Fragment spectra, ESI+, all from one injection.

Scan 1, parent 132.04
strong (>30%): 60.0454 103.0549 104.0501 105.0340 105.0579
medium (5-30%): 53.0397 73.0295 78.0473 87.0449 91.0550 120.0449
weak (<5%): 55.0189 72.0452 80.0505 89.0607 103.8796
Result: Fragments with one fitting formula: 60.0454 C2H6NO+. No confident formula. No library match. Retention 2.8 min.

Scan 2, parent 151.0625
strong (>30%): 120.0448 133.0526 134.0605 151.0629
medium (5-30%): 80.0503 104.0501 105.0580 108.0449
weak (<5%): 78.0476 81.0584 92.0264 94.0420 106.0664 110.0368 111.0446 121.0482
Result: Fragments with one fitting formula: 108.0449 C6H6NO+, 104.0501 C7H6N+, 80.0503 C5H6N+. No confident formula. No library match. Retention 2.8 min.

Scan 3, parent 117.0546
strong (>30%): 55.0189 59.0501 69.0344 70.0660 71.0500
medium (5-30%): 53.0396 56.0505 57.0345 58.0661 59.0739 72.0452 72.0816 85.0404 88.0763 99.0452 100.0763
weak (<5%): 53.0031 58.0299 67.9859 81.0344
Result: Fragments with one fitting formula: 99.0452 C5H7O2+, 85.0404 C3H5N2O+, 72.0452 C3H6NO+, 71.0500 C4H7O+, 69.0344 C4H5O+, 59.0501 C3H7O+, 57.0345 C3H5O+, 56.0505 C3H6N+, 55.0189 C3H3O+, 53.0396 C4H5+. No confident formula. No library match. Retention 2.8 min.

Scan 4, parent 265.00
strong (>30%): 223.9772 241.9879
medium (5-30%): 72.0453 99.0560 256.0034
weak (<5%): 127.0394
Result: No confident formula. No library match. Retention 2.8 min.

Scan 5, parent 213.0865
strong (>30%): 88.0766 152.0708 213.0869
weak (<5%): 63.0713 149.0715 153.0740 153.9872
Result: Fragments with one fitting formula: 88.0766 C4H10NO+. No confident formula. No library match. Retention 2.9 min.

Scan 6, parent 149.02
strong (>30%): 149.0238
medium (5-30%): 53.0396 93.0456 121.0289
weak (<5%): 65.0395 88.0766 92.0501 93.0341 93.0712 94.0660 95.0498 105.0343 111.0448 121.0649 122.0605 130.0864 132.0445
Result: Fragments with one fitting formula: 93.0341 C6H5O+, 65.0395 C5H5+, 53.0396 C4H5+. No confident formula. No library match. Retention 2.9 min.

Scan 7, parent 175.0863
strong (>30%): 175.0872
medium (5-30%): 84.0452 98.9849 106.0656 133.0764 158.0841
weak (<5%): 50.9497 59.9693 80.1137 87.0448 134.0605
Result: Fragments with one fitting formula: 133.0764 C8H9N2+, 106.0656 C7H8N+, 84.0452 C4H6NO+. Possible markers: 84.0452 (glutamate or glutamine fragment). No confident formula. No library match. Retention 2.9 min.

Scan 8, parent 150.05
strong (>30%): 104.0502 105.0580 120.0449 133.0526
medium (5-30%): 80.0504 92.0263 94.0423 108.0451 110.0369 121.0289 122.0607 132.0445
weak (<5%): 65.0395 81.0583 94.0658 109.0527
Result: No confident formula. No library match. Retention 2.9 min.

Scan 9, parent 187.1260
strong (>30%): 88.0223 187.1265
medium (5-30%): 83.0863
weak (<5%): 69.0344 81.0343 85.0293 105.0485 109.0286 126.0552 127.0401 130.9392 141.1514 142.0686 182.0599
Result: Fragments with one fitting formula: 83.0863 C6H11+. No confident formula. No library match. Retention 3.0 min.

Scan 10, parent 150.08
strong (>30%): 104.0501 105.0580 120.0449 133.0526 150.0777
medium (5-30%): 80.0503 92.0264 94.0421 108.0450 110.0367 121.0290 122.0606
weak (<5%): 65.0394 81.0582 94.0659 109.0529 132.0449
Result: Fragments with one fitting formula: 122.0606 C7H8NO+, 108.0450 C6H6NO+, 104.0501 C7H6N+, 80.0503 C5H6N+. No confident formula. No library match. Retention 3.0 min.

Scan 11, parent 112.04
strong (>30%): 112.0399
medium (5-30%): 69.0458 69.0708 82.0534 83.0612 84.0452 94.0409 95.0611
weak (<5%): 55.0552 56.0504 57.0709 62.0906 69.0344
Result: Fragments with one fitting formula: 84.0452 C4H6NO+, 69.0344 C4H5O+, 56.0504 C3H6N+. Possible markers: 84.0452 (glutamate or glutamine fragment). No confident formula. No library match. Retention 3.0 min.

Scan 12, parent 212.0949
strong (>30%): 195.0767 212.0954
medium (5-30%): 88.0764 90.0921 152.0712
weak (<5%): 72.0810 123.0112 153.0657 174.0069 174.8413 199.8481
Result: Fragments with one fitting formula: 90.0921 C4H12NO+, 88.0764 C4H10NO+, 72.0810 C4H10N+. No confident formula. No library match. Retention 3.0 min.

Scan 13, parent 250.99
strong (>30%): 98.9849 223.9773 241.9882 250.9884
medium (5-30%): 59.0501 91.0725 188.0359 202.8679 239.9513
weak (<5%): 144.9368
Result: Likely inorganic or metal-containing ion. Confidence 0.80. Retention 3.0 min.

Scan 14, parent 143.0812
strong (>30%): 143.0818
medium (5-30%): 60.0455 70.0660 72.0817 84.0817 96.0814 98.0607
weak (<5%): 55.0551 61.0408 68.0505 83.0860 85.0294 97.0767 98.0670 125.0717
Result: Fragments with one fitting formula: 125.0717 C6H9N2O+, 98.0607 C5H8NO+, 97.0767 C5H9N2+, 96.0814 C6H10N+, 85.0294 C4H5O2+, 84.0817 C5H10N+, 72.0817 C4H10N+, 70.0660 C4H8N+, 68.0505 C4H6N+, 55.0551 C4H7+. Possible markers: 84.0817 (lysine or pipecolate immonium), 70.0660 (proline immonium). No confident formula. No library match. Retention 3.0 min.

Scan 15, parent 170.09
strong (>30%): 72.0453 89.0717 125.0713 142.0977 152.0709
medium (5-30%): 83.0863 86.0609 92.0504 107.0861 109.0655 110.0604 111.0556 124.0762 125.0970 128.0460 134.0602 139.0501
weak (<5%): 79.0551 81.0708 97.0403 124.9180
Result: Fragments with one fitting formula: 89.0717 C3H9N2O+, 86.0609 C4H8NO+, 72.0453 C3H6NO+. No confident formula. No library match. Retention 3.0 min.

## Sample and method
Sample origin: Geodermatophilaceae_bacterium
MS platform: Q Exactive
Study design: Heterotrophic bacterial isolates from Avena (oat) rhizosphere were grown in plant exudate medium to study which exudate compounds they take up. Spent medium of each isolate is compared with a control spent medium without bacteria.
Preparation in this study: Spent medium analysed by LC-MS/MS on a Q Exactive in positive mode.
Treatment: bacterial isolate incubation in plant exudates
Strain: URHA0031
Method: Q Exactive, positive mode, LC-MS/MS
Material: spent medium
Title: Avena isolates exudates uptake
Repository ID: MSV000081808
